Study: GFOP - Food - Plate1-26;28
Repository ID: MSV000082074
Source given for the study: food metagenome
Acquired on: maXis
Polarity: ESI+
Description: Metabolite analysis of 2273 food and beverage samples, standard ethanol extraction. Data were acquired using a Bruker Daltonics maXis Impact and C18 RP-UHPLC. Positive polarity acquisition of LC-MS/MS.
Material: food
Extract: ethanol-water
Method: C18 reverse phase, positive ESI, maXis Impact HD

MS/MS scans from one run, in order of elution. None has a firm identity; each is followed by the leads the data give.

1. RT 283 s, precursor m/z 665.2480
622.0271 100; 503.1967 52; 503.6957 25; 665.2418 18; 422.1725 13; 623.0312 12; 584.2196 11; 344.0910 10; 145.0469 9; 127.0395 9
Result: Neutral losses: C6H10O5 to 503.1967. Low-mass fragments fit 127.0395 C6H7O3+. Formula: undetermined. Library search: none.

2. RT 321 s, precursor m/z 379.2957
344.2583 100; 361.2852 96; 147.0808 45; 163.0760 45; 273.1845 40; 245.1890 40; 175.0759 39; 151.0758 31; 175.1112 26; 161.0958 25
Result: Ion formula probably C22H39N2O3+.

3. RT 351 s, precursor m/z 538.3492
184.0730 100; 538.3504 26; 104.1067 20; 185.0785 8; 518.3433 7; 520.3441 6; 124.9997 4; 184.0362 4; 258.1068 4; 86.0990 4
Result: Likely formula C26H52NO8P ([M+H]+, ion C26H53NO8P+). Class: Glycerophospholipids. This scan alone may not settle the call.
Fragment ions: m/z 104.1067 C5H14NO+ | m/z 124.9997 C2H6O4P+ | m/z 184.0730 C9H12O4+• | m/z 520.3441 C26H51NO7P+ loss of H2O | m/z 538.3504 precursor

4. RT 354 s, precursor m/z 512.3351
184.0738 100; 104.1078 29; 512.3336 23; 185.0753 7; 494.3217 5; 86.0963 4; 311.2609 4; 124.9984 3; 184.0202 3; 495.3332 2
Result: Tentatively the lipid LPC 16:0;O (C24H50NO8P, [M+H]+).
Fragment ions: m/z 104.1078 C5H14NO+ | m/z 184.0738 C5H15NO4P+ | m/z 512.3336 precursor

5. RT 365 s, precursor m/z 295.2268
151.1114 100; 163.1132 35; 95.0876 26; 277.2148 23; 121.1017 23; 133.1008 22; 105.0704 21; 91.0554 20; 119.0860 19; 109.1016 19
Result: The ion is C18H31O3+.
Fragment ions: m/z 91.0554 C7H7+ | m/z 105.0704 C8H9+ | m/z 109.1016 C8H13+ | m/z 119.0860 C9H11+ | m/z 121.1017 C9H13+ | m/z 163.1132 C11H15O+

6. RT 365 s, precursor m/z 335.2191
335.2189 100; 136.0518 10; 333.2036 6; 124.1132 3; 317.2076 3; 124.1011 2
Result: The ion is C18H32NaO4+. This scan alone may not settle the call.

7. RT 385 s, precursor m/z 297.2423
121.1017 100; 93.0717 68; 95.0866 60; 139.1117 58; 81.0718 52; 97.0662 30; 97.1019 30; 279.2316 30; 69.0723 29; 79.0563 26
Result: The ion is C18H33O3+. This scan alone may not settle the call.
Fragment ions: m/z 95.0866 C7H11+ | m/z 97.0662 C6H9O+ | m/z 97.1019 C7H13+ | m/z 121.1017 C9H13+ | m/z 139.1117 C9H15O+

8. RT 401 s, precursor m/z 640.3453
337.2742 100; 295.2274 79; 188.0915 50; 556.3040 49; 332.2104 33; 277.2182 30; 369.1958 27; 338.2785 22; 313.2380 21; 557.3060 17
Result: Tentatively CCCCCC=CCC=CCCCCCCCC(=O)OCC(O)COP(=O)(O)OCCNCC1(O)OCC(O)C(O)C1O or a related isomer (C29H54NO12P, [M+H]+). Class: Glycerophospholipids. This scan alone may not settle the call.
Structure candidates for C29H54NO12P [M+H]+, most likely first: CCCCCC=CCC=CCCCCCCCC(=O)OCC(O)COP(=O)(O)OCCNCC1(O)OCC(O)C(O)C1O: 0.40 | CCCCCC=CCC=CCCCCCCCC(=O)OC(CO)COP(=O)(O)OCCNCC1(O)OCC(O)C(O)C1O: 0.25 | Hexosyl LPE 18:2, CCCCCC=CCC=CCCCCCCCC(=O)OC(CO)COP(=O)(O)OCCNC1OC(CO)C(O)C(O)C1O: 0.05 | other: 0.30
Fragment ions: m/z 277.2182 C18H29O2+ | m/z 295.2274 C18H31O3+ | m/z 313.2380 C18H33O4+ | m/z 337.2742 C21H37O3+
